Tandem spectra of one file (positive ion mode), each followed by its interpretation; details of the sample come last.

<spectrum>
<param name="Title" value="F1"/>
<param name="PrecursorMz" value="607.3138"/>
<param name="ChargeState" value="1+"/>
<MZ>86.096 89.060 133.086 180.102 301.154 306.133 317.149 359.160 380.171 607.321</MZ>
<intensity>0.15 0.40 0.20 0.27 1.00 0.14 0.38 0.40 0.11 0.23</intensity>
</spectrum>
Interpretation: Likely formula C33H42N4O7 ([M+H]+, ion C33H43N4O7+). Class: Tetrapyrroles and derivatives. A better scan would help confirm this. Retention time: 4.0 min.
Peaks:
- 86.096 C5H12N+
- 180.102 C10H14NO2+
- 301.154 C17H21N2O3+
- 306.133 C16H20NO5+
- 317.149 C17H21N2O4+
- 359.160 C19H23N2O5+
- 380.171 C19H26NO7+

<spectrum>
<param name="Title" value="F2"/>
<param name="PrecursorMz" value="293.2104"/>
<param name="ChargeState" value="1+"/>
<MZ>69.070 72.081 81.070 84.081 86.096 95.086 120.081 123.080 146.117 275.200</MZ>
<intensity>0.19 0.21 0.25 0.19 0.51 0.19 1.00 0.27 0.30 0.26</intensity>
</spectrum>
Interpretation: Mass differences fit H2O to 275.200. Fragments with one fitting formula: 123.080 C8H11O+, 95.086 C7H11+, 86.096 C5H12N+, 84.081 C5H10N+, 81.070 C6H9+, 72.081 C4H10N+, 69.070 C5H9+. Often a marker: 86.096 (leucine or isoleucine immonium), 84.081 (lysine or pipecolate immonium); isomers are possible. Retention time: 3.5 min.

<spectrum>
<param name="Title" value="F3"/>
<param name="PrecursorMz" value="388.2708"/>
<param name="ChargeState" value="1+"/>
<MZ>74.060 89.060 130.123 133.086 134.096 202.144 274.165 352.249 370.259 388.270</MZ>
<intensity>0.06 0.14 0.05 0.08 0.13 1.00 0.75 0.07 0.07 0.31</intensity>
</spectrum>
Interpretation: Formula candidates: C20H38NO6+, score 0.65. Top candidate: [M+H]+ of C20H37NO6. If C20H38NO6+: fragment formulas: 370.259 C20H36NO5+, 352.249 C20H34NO4+, 274.165 C13H24NO5+, 202.144 C10H20NO3+, 134.096 C9H12N+, 130.123 C7H16NO+, 89.060 C4H9O2+, 74.060 C3H8NO+. Retention time: 3.4 min.

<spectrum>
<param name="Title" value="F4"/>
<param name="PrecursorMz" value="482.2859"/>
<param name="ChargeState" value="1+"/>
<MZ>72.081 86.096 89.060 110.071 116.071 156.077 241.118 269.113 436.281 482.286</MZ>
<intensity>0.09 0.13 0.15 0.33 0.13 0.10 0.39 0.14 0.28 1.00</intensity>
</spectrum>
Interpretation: Mass differences fit CH2O2 to 436.281. Formula candidates: C24H40N3O7+, score 0.66. Top candidate: [M+H]+ of C24H39N3O7. If C24H40N3O7+: fragments: 436.281 C23H38N3O5+, 269.113 C12H17N2O5+, 241.118 C11H17N2O4+, 156.077 C6H10N3O2+, 116.071 C5H10NO2+, 110.071 C5H8N3+, 86.096 C5H12N+, 72.081 C4H10N+. Retention time: 3.7 min.

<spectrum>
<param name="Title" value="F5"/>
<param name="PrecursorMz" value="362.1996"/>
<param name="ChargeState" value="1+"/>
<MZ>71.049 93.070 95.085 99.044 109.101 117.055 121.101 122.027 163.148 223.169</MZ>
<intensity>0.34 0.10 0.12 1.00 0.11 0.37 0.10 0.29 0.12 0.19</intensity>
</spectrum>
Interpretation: Likely formula C17H31NO5S ([M+H]+, ion C17H32NO5S+). Retention time: 3.8 min.
Peaks:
- 71.049 C4H7O+
- 93.070 C7H9+
- 95.085 C7H11+
- 99.044 C5H7O2+
- 109.101 C8H13+
- 117.055 C5H9O3+
- 122.027 C3H8NO2S+
- 163.148 C12H19+
- 223.169 C14H23O2+

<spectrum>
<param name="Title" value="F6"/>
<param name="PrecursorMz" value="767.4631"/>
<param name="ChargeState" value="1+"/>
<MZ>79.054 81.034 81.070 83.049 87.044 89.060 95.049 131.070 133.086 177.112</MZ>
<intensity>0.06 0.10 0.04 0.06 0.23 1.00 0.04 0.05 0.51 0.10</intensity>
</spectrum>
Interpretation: [M+H]+ of C34H70O18, probably HO-PEG17-OH, OCCOCCOCCOCCOCCOCCOCCOCCOCCOCCOCCOCCOCCOCCOCCOCCOCCO. Class: Organooxygen compounds. Retention time: 3.3 min.
Candidates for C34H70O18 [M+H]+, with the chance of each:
- HO-PEG17-OH, OCCOCCOCCOCCOCCOCCOCCOCCOCCOCCOCCOCCOCCOCCOCCOCCOCCO 0.77
- something else 0.23
Peaks:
- 79.054 C6H7+
- 81.034 C5H5O+
- 83.049 C5H7O+
- 87.044 C4H7O2+
- 89.060 C4H9O2+
- 95.049 C6H7O+
- 131.070 C6H11O3+
- 177.112 C8H17O4+

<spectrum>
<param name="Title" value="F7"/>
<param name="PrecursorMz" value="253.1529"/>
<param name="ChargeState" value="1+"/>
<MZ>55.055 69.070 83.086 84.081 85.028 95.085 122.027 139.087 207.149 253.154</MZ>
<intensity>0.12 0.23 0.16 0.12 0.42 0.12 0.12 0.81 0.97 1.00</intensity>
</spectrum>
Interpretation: Fragments with one fitting formula: 139.087 C7H11N2O+, 95.085 C7H11+, 85.028 C4H5O2+, 84.081 C5H10N+, 83.086 C6H11+, 69.070 C5H9+, 55.055 C4H7+. Retention time: 3.7 min.

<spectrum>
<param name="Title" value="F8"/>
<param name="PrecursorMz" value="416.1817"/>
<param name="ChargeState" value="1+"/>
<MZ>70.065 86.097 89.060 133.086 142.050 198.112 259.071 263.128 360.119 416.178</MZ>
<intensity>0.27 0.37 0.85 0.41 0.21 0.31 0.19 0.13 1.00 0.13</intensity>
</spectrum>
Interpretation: Mass differences fit C4H8 to 360.119. Fragments with one fitting formula: 142.050 C6H8NO3+, 89.060 C4H9O2+, 86.097 C5H12N+, 70.065 C4H8N+. Often a marker: 89.060 (polyethylene glycol unit), 86.097 (leucine or isoleucine immonium), 70.065 (proline immonium); isomers are possible. Formula candidates: C21H26N3O6+, score 0.43. Retention time: 3.4 min.

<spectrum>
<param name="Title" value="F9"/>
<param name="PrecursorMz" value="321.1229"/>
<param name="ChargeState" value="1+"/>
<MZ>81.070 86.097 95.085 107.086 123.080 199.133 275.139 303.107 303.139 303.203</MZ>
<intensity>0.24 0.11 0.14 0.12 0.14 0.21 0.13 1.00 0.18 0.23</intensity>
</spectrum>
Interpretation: Fragments with one fitting formula: 123.080 C8H11O+, 107.086 C8H11+, 95.085 C7H11+, 86.097 C5H12N+, 81.070 C6H9+. Retention time: 3.8 min.

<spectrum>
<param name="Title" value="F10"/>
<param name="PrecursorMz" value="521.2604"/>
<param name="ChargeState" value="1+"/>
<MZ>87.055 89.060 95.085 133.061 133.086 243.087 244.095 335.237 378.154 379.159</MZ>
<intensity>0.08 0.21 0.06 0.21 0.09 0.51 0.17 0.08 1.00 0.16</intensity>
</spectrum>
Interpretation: Fragments with one fitting formula: 95.085 C7H11+, 89.060 C4H9O2+, 87.055 C3H7N2O+. Often a marker: 89.060 (polyethylene glycol unit); isomers are possible. Retention time: 3.9 min.

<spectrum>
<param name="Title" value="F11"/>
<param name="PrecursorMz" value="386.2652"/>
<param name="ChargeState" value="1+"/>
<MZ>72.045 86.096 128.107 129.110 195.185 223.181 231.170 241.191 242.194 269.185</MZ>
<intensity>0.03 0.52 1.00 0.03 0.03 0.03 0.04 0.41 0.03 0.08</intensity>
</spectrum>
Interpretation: Likely formula C19H35N3O5 ([M+H]+, ion C19H36N3O5+). Class: Carboxylic acids and derivatives. Retention time: 3.6 min.
Peaks:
- 86.096 C5H12N+
- 128.107 C7H14NO+
- 231.170 C11H23N2O3+
- 241.191 C13H25N2O2+
- 269.185 C14H25N2O3+

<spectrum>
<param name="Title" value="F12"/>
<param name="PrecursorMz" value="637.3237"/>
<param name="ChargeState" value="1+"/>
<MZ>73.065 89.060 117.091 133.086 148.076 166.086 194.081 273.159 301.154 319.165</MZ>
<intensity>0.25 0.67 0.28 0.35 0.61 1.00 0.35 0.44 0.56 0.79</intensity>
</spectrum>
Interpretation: Possibly a dimer of the ion at 319.165. Fragments with one fitting formula: 89.060 C4H9O2+, 73.065 C4H9O+. Often a marker: 89.060 (polyethylene glycol unit); isomers are possible. Retention time: 3.5 min.

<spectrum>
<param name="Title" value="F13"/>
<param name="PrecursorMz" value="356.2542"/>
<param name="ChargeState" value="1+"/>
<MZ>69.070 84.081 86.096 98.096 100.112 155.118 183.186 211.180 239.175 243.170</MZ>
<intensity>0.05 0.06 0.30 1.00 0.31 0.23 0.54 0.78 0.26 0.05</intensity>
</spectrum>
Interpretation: Tentative composition C18H34N3O4+. Retention time: 3.4 min.
Peaks:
- 69.070 C5H9+
- 84.081 C5H10N+
- 86.096 C5H12N+
- 98.096 C6H12N+
- 100.112 C6H14N+
- 155.118 C8H15N2O+
- 183.186 C11H23N2+
- 211.180 C12H23N2O+
- 239.175 C13H23N2O2+
- 243.170 C12H23N2O3+

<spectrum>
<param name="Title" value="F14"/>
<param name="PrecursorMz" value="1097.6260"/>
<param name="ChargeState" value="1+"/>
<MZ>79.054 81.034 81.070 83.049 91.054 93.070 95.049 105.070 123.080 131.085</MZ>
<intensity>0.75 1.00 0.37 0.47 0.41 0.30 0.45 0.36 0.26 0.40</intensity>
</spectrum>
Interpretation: [M+Na]+ of C48H98O25; best candidate, uncertain: OCCOCCOCCOCCOCCOCCOCCOCCOCCOCCOCCOCCOCCOCCOCCOCCOCCOCCOCCOCCOCCOCCOCCOCCO. This ion alone may not settle the call. Retention time: 3.7 min.
Peaks:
- 79.054 C6H7+
- 81.034 C5H5O+
- 81.070 C6H9+
- 83.049 C5H7O+
- 91.054 C7H7+
- 93.070 C7H9+
- 95.049 C6H7O+
- 105.070 C8H9+
- 123.080 C8H11O+
- 131.085 C10H11+

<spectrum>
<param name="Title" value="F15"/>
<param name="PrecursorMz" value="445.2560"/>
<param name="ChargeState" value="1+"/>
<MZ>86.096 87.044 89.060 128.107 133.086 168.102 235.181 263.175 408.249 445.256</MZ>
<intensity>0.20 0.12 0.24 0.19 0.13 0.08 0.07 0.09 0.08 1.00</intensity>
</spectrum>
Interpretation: Fragments with one fitting formula: 89.060 C4H9O2+, 87.044 C4H7O2+, 86.096 C5H12N+. Often a marker: 89.060 (polyethylene glycol unit), 86.096 (leucine or isoleucine immonium); isomers are possible. Retention time: 3.7 min.

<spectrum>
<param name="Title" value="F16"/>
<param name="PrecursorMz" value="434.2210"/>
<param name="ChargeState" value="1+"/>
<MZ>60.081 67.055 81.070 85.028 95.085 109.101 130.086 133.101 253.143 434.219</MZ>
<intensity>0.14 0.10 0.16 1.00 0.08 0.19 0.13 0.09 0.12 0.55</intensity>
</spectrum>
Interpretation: Fragments with one fitting formula: 109.101 C8H13+, 95.085 C7H11+, 85.028 C4H5O2+, 81.070 C6H9+, 67.055 C5H7+, 60.081 C3H10N+. Often a marker: 85.028 (the acylcarnitine marker); isomers are possible. Formula candidates: C20H36NO7S+, score 0.12. Retention time: 3.9 min.

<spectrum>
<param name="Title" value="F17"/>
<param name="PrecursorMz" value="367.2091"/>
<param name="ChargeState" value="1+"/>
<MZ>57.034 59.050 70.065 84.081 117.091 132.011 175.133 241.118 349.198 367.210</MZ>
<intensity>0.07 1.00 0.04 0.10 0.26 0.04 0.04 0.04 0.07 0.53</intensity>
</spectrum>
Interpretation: Likely formula C18H32O6 ([M+Na]+, ion C18H32NaO6+). Retention time: 3.8 min.
Peaks:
- 57.034 C3H5O+
- 59.050 C3H7O+
- 117.091 C6H13O2+
- 175.133 C9H19O3+
- 349.198 C18H30NaO5+
- 367.210 C18H32NaO6+ precursor

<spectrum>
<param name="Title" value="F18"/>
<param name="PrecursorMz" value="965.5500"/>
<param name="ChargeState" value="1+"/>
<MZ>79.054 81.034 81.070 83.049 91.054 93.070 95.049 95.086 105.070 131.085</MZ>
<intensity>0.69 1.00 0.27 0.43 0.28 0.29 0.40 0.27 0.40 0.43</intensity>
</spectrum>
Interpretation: Fragments with one fitting formula: 131.085 C10H11+, 105.070 C8H9+, 95.086 C7H11+, 95.049 C6H7O+, 93.070 C7H9+, 91.054 C7H7+, 83.049 C5H7O+, 81.070 C6H9+, 81.034 C5H5O+, 79.054 C6H7+. Often a marker: 91.054 (benzyl or tropylium); isomers are possible. Retention time: 3.6 min.

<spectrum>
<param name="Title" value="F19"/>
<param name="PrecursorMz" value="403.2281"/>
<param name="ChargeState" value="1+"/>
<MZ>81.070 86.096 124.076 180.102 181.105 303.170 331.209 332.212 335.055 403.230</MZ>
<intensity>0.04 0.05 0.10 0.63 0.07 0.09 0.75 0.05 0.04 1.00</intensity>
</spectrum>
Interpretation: Tentative composition C18H36NaO8+. A better scan would help confirm this. Retention time: 3.8 min.

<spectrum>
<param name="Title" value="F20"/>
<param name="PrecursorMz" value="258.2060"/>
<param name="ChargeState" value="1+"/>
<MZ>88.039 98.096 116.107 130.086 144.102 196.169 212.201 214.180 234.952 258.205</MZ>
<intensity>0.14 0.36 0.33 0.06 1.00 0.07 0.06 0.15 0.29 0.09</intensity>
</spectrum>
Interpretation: Likely formula C14H27NO3 ([M+H]+, ion C14H28NO3+). Class: Carboxylic acids and derivatives. Retention time: 3.4 min.
Peaks:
- 88.039 C3H6NO2+
- 98.096 C6H12N+
- 116.107 C6H14NO+
- 130.086 C6H12NO2+
- 144.102 C7H14NO2+
- 196.169 C12H22NO+
- 212.201 C13H26NO+
- 214.180 C12H24NO2+
- 258.205 C14H28NO3+ precursor

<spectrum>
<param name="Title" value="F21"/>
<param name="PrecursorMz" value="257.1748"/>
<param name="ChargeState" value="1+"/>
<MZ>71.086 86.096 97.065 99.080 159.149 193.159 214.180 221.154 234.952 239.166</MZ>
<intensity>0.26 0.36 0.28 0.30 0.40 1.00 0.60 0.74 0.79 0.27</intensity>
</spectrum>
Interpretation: Mass differences fit 2 H2O to 221.154, CH2O2 + H2O to 193.159. Fragments with one fitting formula: 99.080 C6H11O+, 97.065 C6H9O+, 86.096 C5H12N+, 71.086 C5H11+. Often a marker: 86.096 (leucine or isoleucine immonium); isomers are possible. Retention time: 3.7 min.

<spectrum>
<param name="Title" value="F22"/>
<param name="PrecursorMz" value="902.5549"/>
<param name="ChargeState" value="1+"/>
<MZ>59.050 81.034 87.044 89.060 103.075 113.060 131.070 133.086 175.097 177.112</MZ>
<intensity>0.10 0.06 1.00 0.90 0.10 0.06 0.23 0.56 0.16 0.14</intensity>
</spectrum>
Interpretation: Tentative composition C39H84NO21+. Retention time: 3.5 min.
Peaks:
- 59.050 C3H7O+
- 81.034 C5H5O+
- 87.044 C4H7O2+
- 89.060 C4H9O2+
- 103.075 C5H11O2+
- 113.060 C6H9O2+
- 131.070 C6H11O3+
- 175.097 C8H15O4+
- 177.112 C8H17O4+

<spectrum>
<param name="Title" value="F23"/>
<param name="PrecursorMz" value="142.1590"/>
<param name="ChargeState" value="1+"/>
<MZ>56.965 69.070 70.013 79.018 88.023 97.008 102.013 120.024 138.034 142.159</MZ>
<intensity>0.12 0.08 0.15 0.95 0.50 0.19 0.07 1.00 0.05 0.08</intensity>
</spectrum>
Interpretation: Composition C9H20N+; not identified further. Much of the strong signal is not assigned to this ion. Retention time: 3.7 min.

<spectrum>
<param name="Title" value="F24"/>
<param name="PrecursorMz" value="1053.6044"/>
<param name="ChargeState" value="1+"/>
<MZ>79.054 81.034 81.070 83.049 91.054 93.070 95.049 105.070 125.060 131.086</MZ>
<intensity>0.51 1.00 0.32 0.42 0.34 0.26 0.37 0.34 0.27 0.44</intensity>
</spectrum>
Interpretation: [M+Na]+ of C46H94O24; best candidate, uncertain: OCCOCCOCCOCCOCCOCCOCCOCCOCCOCCOCCOCCOCCOCCOCCOCCOCCOCCOCCOCCOCCOCCOCCO. This ion alone may not settle the call. Retention time: 3.7 min.
Peaks:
- 79.054 C6H7+
- 81.034 C5H5O+
- 81.070 C6H9+
- 83.049 C5H7O+
- 91.054 C7H7+
- 93.070 C7H9+
- 95.049 C6H7O+
- 105.070 C8H9+
- 125.060 C7H9O2+
- 131.086 C10H11+

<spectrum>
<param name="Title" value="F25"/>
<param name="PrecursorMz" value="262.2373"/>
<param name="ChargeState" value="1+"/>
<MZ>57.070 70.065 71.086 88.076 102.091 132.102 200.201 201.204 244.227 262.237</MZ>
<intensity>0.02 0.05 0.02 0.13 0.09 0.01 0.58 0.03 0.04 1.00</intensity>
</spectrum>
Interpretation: [M+H]+ of C14H31NO3, probably 2-[2-(2-hydroxyethoxy)ethyl-octylamino]ethanol, CCCCCCCCN(CCO)CCOCCO. Class: Organonitrogen compounds. Retention time: 3.7 min.
Candidates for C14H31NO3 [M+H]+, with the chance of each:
- 2-[2-(2-hydroxyethoxy)ethyl-octylamino]ethanol, CCCCCCCCN(CCO)CCOCCO 0.70
- something else 0.30
Peaks:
- 70.065 C4H8N+
- 88.076 C4H10NO+
- 102.091 C5H12NO+
- 200.201 C12H26NO+
- 244.227 C14H30NO2+
- 262.237 C14H32NO3+ precursor

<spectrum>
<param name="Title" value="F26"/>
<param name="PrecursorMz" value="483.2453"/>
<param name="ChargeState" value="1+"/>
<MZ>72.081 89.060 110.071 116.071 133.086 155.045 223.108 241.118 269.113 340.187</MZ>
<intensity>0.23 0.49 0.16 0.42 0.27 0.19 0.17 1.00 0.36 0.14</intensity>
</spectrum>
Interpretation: Fragments with one fitting formula: 155.045 C6H7N2O3+, 116.071 C5H10NO2+, 110.071 C5H8N3+, 89.060 C4H9O2+, 72.081 C4H10N+. Often a marker: 110.071 (histidine immonium), 89.060 (polyethylene glycol unit); isomers are possible. Retention time: 3.8 min.

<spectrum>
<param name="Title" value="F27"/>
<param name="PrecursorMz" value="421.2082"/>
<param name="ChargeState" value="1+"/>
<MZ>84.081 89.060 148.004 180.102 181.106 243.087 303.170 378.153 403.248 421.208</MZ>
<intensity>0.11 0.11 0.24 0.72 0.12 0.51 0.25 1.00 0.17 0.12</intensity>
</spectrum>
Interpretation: Fragments with one fitting formula: 89.060 C4H9O2+, 84.081 C5H10N+. Formula candidates: C20H29N4O6+, score 0.08. Retention time: 3.6 min.

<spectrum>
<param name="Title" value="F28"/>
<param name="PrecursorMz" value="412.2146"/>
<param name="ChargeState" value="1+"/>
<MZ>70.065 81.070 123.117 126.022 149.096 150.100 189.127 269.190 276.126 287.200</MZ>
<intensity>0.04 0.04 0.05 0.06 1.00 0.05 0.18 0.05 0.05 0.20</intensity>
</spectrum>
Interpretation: Formula candidates: C21H34NO5S+, score 0.85; C24H31ClN3O+, score 0.14. If C21H34NO5S+: fragment formulas: 287.200 C19H27O2+, 276.126 C12H22NO4S+, 269.190 C19H25O+, 189.127 C13H17O+, 149.096 C10H13O+, 126.022 C2H8NO3S+, 123.117 C9H15+, 81.070 C6H9+, 70.065 C4H8N+. Retention time: 3.7 min.

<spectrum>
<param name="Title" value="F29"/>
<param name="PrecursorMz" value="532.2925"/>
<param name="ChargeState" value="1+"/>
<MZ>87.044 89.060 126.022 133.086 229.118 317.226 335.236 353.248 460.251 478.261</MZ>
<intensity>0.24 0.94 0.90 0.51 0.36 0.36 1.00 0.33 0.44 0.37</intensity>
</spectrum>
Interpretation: Likely formula C26H45NO8S ([M+H]+, ion C26H46NO8S+). Class: Steroids and steroid derivatives. Retention time: 3.5 min.
Peaks:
- 87.044 C4H7O2+
- 89.060 C4H9O2+
- 126.022 C2H8NO3S+
- 317.226 C24H29+
- 335.236 C24H31O+
- 353.248 C24H33O2+
- 460.251 C26H38NO4S+
- 478.261 C26H40NO5S+

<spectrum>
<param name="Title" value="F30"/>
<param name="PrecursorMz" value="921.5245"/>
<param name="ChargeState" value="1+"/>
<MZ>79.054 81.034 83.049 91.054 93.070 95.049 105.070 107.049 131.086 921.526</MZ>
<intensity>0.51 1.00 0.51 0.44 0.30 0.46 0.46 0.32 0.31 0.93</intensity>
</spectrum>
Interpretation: [M+Na]+ of C40H82O21; best candidate, uncertain: OCCOCCOCCOCCOCCOCCOCCOCCOCCOCCOCCOCCOCCOCCOCCOCCOCCOCCOCCOCCO. A better scan would help confirm this. Retention time: 3.5 min.
Candidates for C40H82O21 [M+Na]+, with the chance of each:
- OCCOCCOCCOCCOCCOCCOCCOCCOCCOCCOCCOCCOCCOCCOCCOCCOCCOCCOCCOCCO 0.60
- something else 0.40
Peaks:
- 79.054 C6H7+
- 81.034 C5H5O+
- 83.049 C5H7O+
- 91.054 C7H7+
- 93.070 C7H9+
- 95.049 C6H7O+
- 105.070 C8H9+
- 107.049 C7H7O+
- 131.086 C10H11+
- 921.526 C40H82NaO21+ precursor

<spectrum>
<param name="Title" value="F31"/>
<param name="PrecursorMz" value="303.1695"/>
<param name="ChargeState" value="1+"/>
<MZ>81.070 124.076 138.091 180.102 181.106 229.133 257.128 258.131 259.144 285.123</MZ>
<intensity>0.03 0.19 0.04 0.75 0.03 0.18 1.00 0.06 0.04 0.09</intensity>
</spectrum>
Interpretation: Tentative composition C17H23N2O3+. Retention time: 3.8 min.
Peaks:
- 124.076 C7H10NO+
- 138.091 C8H12NO+
- 180.102 C10H14NO2+
- 229.133 C14H17N2O+
- 257.128 C15H17N2O2+

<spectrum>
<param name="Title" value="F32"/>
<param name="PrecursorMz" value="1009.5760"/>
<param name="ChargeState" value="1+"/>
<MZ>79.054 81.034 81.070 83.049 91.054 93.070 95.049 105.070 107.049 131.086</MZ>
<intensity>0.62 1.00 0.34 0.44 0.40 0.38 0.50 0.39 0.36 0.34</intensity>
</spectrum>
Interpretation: Fragments with one fitting formula: 131.086 C10H11+, 105.070 C8H9+, 95.049 C6H7O+, 93.070 C7H9+, 91.054 C7H7+, 83.049 C5H7O+, 81.070 C6H9+, 81.034 C5H5O+, 79.054 C6H7+. Often a marker: 91.054 (benzyl or tropylium); isomers are possible. Retention time: 3.6 min.

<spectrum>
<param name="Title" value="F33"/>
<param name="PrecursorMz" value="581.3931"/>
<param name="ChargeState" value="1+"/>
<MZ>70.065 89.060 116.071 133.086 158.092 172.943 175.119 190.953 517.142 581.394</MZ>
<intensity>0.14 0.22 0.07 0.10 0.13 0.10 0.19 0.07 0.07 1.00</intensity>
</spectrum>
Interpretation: Fragments with one fitting formula: 158.092 C6H12N3O2+, 116.071 C5H10NO2+, 89.060 C4H9O2+, 70.065 C4H8N+. Often a marker: 89.060 (polyethylene glycol unit), 70.065 (proline immonium); isomers are possible. Retention time: 3.4 min.

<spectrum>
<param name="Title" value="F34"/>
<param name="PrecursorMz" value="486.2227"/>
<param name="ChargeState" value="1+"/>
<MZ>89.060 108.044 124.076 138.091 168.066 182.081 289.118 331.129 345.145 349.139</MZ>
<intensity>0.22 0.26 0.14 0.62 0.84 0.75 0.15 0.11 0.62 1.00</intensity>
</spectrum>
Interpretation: Fragments with one fitting formula: 138.091 C8H12NO+, 89.060 C4H9O2+. Often a marker: 89.060 (polyethylene glycol unit); isomers are possible. Formula candidates: C25H32N3O7+, score 0.20. Retention time: 3.6 min.

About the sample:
Source: Homo sapiens
Mass spectrometer: Q Exactive
Study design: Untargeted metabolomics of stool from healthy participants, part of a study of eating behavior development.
Method: C18 RP-UHPLC, Q Exactive, positive mode
Clinical group: healthy
Material: stool
Extract: ethanol-water (9:1)
Dataset: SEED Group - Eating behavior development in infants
